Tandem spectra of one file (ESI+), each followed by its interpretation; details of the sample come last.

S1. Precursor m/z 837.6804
654.6160:100 778.6083:48[C44H86NNaO6P+ loss of C3H9N] 146.9818:11[C2H5NaO4P+] 837.6811:4[precursor]
Identity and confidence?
Probably SM 42:1;O2, C47H95N2O6P, as [M+Na]+. Elutes at 1448 s.

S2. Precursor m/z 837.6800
654.6154:100 778.6078:57[C44H86NNaO6P+ loss of C3H9N] 146.9819:20[C2H5NaO4P+] 632.6345:7[C42H82NO2+] 837.6796:6[precursor] 653.6003:5
What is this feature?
Probably SM 42:1;O2, C47H95N2O6P, as [M+Na]+. Elutes at 1418 s.

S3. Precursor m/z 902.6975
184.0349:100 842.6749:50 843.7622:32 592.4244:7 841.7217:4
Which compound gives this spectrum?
Ion formula probably C54H97NO7P+. A better scan would help confirm this. Elutes at 1424 s.

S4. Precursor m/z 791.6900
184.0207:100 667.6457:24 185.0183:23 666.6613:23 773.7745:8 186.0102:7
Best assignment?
Ion formula probably C45H94N2O6P+. What was isolated is the M+2 isotope of that ion. Elutes at 1420 s.

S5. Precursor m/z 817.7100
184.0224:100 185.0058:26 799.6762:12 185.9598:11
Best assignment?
Ion formula probably C47H98N2O6P+. A better scan would help confirm this. Elutes at 1417 s.

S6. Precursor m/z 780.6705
600.5344:100 264.1999:61 618.5516:29 602.5847:16[C40H76NO2+] 737.5242:6 588.5533:4 250.1895:4
What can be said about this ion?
Likely formula C47H91NO8 ([M+H-H2O]+, ion C47H90NO7+). Likely class: Sphingolipids. A better scan would help confirm this. Elutes at 1441 s.

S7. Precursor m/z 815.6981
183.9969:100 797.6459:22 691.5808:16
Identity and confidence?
Ion formula probably C47H96N2O6P+. Some main peaks are unassigned, so the spectrum may be mixed. Elutes at 1444 s.

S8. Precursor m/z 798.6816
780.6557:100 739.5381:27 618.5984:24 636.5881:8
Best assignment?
Composition C47H92NO8+; not identified further. A better scan would help confirm this. Some main peaks are unassigned, so the spectrum may be mixed. Elutes at 1442 s.

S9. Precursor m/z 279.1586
149.0234:100[C8H5O3+]
What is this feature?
Likely formula C16H22O4 ([M+H]+, ion C16H23O4+). Likely class: Benzene and substituted derivatives. Elutes at 1427 s.
Chance of each structure for C16H22O4 [M+H]+: Diisobutyl phthalate, CC(C)COC(=O)c1ccccc1C(=O)OCC(C)C: 29%; Dibutyl phthalate, CCCCOC(=O)c1ccccc1C(=O)OCCCC: 7%; Octyl hydrogen phthalate, CCCCCCCCOC(=O)c1ccccc1C(=O)O: 5%; MEHP, CCCCC(CC)COC(=O)c1ccccc1C(=O)O: 5%; not listed: 54%

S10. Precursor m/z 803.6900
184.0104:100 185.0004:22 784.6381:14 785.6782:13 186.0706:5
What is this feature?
Ion formula probably C46H94N2O6P+. What was isolated is the M+2 isotope of that ion. Elutes at 1427 s.

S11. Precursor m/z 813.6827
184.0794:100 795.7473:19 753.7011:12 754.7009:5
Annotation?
Ion formula probably C47H94N2O6P+. A better scan would help confirm this. Some main peaks are unassigned, so the spectrum may be mixed. Elutes at 1437 s.

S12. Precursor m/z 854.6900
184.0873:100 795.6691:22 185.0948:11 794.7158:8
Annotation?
Ion formula probably C50H95NO7P+. What was isolated is the M+2 isotope of that ion. Elutes at 1446 s.

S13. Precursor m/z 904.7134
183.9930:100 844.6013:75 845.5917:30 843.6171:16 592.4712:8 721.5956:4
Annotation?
Ion formula probably C54H99NO7P+. A better scan would help confirm this. Some main peaks are unassigned, so the spectrum may be mixed. Elutes at 1444 s.

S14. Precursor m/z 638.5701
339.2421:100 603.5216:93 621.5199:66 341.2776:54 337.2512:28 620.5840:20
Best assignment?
Ion formula probably C39H76NO5+. A better scan would help confirm this. Elutes at 1411 s.

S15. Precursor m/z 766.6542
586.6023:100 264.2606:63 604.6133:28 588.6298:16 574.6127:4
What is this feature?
Likely formula C46H89NO8 ([M+H-H2O]+, ion C46H88NO7+). A better scan would help confirm this. Elutes at 1413 s.

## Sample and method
Sample origin: Homo sapiens
Acquired on: LTQ Velos ETD
Clinical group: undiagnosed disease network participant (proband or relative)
Material: blood plasma
Method: LC-MS/MS lipidomics positive mode
Dataset: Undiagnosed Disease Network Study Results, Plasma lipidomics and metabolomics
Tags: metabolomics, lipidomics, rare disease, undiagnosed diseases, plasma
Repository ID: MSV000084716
